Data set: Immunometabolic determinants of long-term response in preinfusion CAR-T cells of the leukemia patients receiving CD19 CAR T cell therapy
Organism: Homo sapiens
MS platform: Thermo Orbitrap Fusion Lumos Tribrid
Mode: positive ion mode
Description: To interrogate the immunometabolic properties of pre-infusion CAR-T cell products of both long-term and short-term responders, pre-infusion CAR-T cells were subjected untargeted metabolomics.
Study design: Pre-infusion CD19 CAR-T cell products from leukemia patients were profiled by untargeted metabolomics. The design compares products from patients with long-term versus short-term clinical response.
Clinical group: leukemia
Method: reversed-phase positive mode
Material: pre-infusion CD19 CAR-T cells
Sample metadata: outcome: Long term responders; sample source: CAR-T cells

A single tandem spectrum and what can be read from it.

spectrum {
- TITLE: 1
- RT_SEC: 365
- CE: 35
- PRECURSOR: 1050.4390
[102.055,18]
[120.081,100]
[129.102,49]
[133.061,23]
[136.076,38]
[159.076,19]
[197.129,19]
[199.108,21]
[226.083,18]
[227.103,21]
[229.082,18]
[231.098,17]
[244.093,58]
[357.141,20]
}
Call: Small ions: 159.076 C6H11N2O3+, 136.076 C8H10NO+, 129.102 C6H13N2O+, 120.081 C8H10N+, 102.055 C4H8NO2+. Possible markers: 136.076 (tyrosine immonium), 120.081 (phenylalanine immonium). The spectrum may be mixed.
